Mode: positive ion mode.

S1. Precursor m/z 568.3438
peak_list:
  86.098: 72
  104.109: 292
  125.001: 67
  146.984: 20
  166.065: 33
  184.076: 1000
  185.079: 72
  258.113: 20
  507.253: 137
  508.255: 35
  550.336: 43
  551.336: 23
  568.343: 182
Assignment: Probably LPC 22:6, C30H50NO7P, as [M+H]+. It comes off at 409 s.
Annotated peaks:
- 86.098 = C5H12N+
- 125.001 = C2H6O4P+
- 550.336 = C30H49NO6P+ loss of H2O
- 568.343 = precursor

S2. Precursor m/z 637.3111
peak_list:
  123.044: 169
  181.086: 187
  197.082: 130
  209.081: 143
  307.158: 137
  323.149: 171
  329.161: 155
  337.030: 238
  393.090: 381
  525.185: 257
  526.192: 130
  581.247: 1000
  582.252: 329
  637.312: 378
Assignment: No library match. Ranked ion formulas (unconfirmed): C29H49O15+ (score 0.29, explains 96%). Precursor loses C4H8 to 581.247. It comes off at 522 s.

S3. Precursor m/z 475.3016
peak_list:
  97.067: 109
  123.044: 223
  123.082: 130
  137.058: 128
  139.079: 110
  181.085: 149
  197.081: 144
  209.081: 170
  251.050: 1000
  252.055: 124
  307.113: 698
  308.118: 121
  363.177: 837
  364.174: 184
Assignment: Tentative composition C28H44O4P+. A better scan would help confirm this. It comes off at 502 s.

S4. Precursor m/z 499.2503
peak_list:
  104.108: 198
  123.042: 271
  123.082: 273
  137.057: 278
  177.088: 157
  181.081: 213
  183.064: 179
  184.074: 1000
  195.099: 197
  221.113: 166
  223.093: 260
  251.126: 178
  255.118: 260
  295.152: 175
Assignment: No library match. No confident formula. Fragments with one fitting formula: 104.108 C5H14NO+. It comes off at 433 s.

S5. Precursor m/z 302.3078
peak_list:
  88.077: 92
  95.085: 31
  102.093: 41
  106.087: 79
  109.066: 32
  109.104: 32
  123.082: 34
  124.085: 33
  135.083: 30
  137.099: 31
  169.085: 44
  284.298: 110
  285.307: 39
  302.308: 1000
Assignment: C18H40NO2+; most likely C18H39NO2 as [M+H]+. No structure assigned. It comes off at 387 s.
Annotated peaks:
- 88.077 = C4H10NO+
- 95.085 = C7H11+
- 102.093 = C5H12NO+
- 106.087 = C4H12NO2+
- 284.298 = C18H38NO+ loss of H2O
- 302.308 = precursor
Possible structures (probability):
- 2,2'-(Tetradecylimino)diethanol, CCCCCCCCCCCCCCN(CCO)CCO as [M+H]+ 0.29
- stearic acid, CCCCCCCCCCCCCCCCCC(=O)O as [M+NH4]+ 0.26
- not listed 0.45

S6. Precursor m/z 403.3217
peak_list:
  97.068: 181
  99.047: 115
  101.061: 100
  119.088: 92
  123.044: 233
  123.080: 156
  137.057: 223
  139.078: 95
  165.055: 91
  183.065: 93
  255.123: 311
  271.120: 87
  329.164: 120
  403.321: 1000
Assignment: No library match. No confident formula. Fragments with one fitting formula: 101.061 C5H9O2+. It comes off at 514 s.

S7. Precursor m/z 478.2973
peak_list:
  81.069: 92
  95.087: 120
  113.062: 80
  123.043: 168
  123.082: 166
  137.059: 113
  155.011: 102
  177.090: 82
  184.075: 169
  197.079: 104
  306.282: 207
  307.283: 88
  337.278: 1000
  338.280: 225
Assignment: Tentative composition C23H45NO7P+. It comes off at 405 s.
Annotated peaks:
- 81.069 = C6H9+
- 95.087 = C7H11+
- 155.011 = C3H8O5P+
- 184.075 = C5H15NO4P+
- 306.282 = C20H36NO+
- 337.278 = C21H37O3+

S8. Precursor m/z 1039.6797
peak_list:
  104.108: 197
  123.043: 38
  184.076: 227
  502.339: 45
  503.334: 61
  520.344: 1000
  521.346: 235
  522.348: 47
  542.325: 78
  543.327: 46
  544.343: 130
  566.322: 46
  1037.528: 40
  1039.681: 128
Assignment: Tentative composition C52H101N2O14P2+. Some main peaks are unassigned, so the spectrum may be mixed. It comes off at 409 s.

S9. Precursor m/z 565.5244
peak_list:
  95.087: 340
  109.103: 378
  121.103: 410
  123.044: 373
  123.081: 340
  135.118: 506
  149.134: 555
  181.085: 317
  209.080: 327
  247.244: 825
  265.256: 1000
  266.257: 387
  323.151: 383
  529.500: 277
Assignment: Composition C36H69O4+; not identified further. A better scan would help confirm this. It comes off at 536 s.
Annotated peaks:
- 95.087 = C7H11+
- 135.118 = C10H15+
- 149.134 = C11H17+
- 247.244 = C18H31+
- 265.256 = C18H33O+
- 529.500 = C36H65O2+ loss of 2 H2O

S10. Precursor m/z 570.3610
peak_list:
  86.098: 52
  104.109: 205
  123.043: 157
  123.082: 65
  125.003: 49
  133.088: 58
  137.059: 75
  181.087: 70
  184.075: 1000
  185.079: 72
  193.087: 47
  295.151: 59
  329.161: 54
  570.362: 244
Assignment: A weak lead: LPC 22:5, C30H52NO7P, [M+H]+. It comes off at 418 s.
Annotated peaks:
- 86.098 = C5H12N+
- 181.087 = C10H13O3+
- 193.087 = C11H13O3+
- 295.151 = C23H19+
- 570.362 = precursor

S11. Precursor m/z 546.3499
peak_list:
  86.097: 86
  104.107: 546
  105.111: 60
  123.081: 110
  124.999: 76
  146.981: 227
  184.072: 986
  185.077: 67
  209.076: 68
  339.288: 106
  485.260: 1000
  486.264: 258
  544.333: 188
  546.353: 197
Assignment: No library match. No confident formula. Fragments with one fitting formula: 104.107 C5H14NO+, 86.097 C5H12N+. It comes off at 430 s.

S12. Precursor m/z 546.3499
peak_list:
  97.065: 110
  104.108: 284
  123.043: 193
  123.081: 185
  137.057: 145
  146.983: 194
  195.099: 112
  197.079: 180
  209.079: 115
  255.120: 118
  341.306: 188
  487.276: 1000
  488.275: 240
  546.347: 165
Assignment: Composition C26H54NNaO7P+; not identified further. Class: Glycerophospholipids. It comes off at 459 s.
Annotated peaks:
- 97.065 = C6H9O+
- 104.108 = C5H14NO+
- 146.983 = C2H5NaO4P+
- 341.306 = C21H41O3+
- 488.275 = C22H44NNaO7P+ loss of C4H10

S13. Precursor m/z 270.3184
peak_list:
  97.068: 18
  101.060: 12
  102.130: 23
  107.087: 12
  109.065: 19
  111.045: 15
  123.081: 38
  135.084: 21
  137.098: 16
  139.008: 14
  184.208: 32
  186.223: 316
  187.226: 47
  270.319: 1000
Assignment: Composition C18H40N+; not identified further. A better scan would help confirm this. It comes off at 404 s.
Annotated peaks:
- 102.130 = C6H16N+
- 184.208 = C12H26N+ loss of C6H14
- 186.223 = C12H28N+ loss of C6H12
- 270.319 = precursor

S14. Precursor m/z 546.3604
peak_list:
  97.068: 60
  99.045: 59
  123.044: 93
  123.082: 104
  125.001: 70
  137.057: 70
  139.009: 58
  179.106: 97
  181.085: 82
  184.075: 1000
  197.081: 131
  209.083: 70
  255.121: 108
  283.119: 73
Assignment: Tentative composition C28H53NO7P+. Class: Glycerophospholipids. It comes off at 419 s.
Annotated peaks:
- 99.045 = C5H7O2+
- 125.001 = C2H6O4P+

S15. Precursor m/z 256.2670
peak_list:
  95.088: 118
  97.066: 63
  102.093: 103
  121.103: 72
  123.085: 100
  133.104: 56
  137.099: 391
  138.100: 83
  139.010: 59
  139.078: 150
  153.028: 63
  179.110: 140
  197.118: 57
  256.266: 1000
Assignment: Tentative composition C16H34NO+. A better scan would help confirm this. It comes off at 495 s.

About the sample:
Organism listed for the study: Homo sapiens
Acquired on: maXis
Study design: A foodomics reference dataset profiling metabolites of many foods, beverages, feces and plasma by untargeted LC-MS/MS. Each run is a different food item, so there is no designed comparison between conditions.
Sample: extract: ethanol; method: C18 RP-UHPLC, positive polarity, Bruker maXis Impact
Dataset: CIAO C18-LC-MS/MS Positive Polarity
Tags: fecal, plasma, food
Accession: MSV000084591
